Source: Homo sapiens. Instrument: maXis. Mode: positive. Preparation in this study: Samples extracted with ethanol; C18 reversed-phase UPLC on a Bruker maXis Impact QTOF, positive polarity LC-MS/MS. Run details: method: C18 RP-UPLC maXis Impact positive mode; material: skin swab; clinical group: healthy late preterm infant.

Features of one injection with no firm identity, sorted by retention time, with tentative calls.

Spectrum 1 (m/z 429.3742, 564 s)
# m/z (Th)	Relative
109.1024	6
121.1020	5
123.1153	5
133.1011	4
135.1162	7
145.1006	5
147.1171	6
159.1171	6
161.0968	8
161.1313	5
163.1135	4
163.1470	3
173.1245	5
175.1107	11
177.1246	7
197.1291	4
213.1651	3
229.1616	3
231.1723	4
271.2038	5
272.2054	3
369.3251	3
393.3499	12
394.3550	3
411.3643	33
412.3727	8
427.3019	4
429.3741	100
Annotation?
Likely formula C29H48O2 ([M+H]+, ion C29H49O2+).
Ranked candidates for C29H48O2 [M+H]+: 0.12 CCC(CCC(C)C1CCC2C3C(=O)C=C4CC(O)CCC4(C)C3CCC12C)C(C)C; 0.08 CCC(CCC(C)C1CCC2C3C(C=O)=C4CC(O)CCC4(C)C3CCC12C)C(C)C; 0.04 Stigmastane-3,6-dione, CCC(CCC(C)C1CCC2C3CC(=O)C4CC(=O)CCC4(C)C3CCC12C)C(C)C; 0.76 not listed
Fragment ions: m/z 109.1024 C8H13+; m/z 121.1020 C9H13+; m/z 123.1153 C9H15+; m/z 133.1011 C10H13+; m/z 135.1162 C10H15+; m/z 145.1006 C11H13+; m/z 147.1171 C11H15+; m/z 159.1171 C12H15+; m/z 161.0968 C11H13O+; m/z 161.1313 C12H17+; m/z 163.1135 C11H15O+; m/z 163.1470 C12H19+; m/z 175.1107 C12H15O+; m/z 213.1651 C16H21+; m/z 229.1616 C16H21O+; m/z 231.1723 C16H23O+ (C13H26O lost); m/z 271.2038 C19H27O+ (C10H22O lost); m/z 393.3499 C29H45+ (2 H2O lost); m/z 411.3643 C29H47O+ (H2O lost); m/z 429.3741 C29H49O2+ (precursor)

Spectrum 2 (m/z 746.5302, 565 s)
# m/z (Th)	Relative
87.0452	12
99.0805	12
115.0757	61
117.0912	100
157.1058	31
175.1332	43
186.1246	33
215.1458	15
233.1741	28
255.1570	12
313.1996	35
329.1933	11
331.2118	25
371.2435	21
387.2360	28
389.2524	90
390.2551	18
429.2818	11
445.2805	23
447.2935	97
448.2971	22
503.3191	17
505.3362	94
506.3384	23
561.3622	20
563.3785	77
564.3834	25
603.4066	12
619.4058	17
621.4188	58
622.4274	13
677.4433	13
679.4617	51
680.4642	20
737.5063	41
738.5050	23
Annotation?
Small ions: 87.0452 C4H7O2+. Candidate ion formulas, none certain: C40H77NO9P+ (88% of fragment height).

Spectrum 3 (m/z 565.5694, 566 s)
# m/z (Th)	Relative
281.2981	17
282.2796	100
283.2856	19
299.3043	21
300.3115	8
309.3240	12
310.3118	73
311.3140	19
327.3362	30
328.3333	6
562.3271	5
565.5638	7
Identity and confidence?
[M+H]+ of C36H72N2O2; probably N-[2-(hexadecanoylamino)ethyl]octadecanamide, CCCCCCCCCCCCCCCCCC(=O)NCCNC(=O)CCCCCCCCCCCCCCC or a near isomer.
Ranked candidates for C36H72N2O2 [M+H]+: 0.73 N-[2-(hexadecanoylamino)ethyl]octadecanamide, CCCCCCCCCCCCCCCCCC(=O)NCCNC(=O)CCCCCCCCCCCCCCC; 0.27 not listed
Fragment ions: m/z 281.2981 C18H37N2+; m/z 282.2796 C18H36NO+; m/z 299.3043 C18H39N2O+; m/z 309.3240 C20H41N2+; m/z 310.3118 C20H40NO+; m/z 327.3362 C20H43N2O+; m/z 565.5638 C36H73N2O2+ (precursor)

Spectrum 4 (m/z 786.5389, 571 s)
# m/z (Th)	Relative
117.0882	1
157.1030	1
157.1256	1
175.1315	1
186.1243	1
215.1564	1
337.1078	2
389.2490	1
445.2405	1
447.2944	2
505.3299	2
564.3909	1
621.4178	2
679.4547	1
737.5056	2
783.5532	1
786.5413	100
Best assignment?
Tentative composition C44H78NNaO7P+. Another ion of the same compound would help confirm this.

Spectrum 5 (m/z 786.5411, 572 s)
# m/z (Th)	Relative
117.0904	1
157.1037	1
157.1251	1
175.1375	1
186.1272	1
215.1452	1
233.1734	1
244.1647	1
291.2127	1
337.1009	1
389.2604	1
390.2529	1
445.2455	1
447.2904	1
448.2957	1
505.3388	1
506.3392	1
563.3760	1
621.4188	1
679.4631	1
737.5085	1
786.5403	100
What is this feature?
Probably PC O-36:6, C44H78NO7P, as [M+Na]+. Another ion of the same compound would help confirm this.
Fragment ions: m/z 117.0904 C6H13O2+; m/z 215.1452 C15H19O+; m/z 233.1734 C12H25O4+; m/z 291.2127 C22H27+; m/z 445.2455 C24H39NaO4P+; m/z 786.5403 C44H78NNaO7P+ (precursor)

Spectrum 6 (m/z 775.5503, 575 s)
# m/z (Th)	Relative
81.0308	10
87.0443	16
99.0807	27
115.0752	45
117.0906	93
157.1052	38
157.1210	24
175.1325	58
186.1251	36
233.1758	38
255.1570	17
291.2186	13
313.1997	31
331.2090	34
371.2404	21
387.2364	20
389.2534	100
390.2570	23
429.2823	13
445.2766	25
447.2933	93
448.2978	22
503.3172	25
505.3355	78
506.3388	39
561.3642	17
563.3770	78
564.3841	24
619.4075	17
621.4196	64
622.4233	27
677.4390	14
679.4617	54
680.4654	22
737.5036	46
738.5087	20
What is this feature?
Small ions: 87.0443 C4H7O2+.

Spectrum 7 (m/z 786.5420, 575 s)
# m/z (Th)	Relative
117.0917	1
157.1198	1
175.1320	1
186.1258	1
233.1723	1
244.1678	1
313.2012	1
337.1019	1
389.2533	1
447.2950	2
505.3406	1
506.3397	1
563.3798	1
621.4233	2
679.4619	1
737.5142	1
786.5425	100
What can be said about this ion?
Tentative composition C44H78NNaO7P+. Another ion of the same compound would help confirm this.

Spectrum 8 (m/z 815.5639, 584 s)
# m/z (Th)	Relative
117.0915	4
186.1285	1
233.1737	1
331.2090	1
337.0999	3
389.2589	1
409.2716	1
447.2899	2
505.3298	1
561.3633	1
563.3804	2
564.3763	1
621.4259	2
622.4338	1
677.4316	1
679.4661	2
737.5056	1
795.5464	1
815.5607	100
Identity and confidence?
Tentative composition C46H81NaO8P+. Another ion of the same compound would help confirm this.
Fragment ions: m/z 117.0915 C6H13O2+; m/z 233.1737 C12H25O4+; m/z 561.3633 C31H55NaO5P+; m/z 563.3804 C31H57NaO5P+; m/z 737.5056 C40H75NaO8P+ (C6H6 lost); m/z 815.5607 C46H81NaO8P+ (precursor)
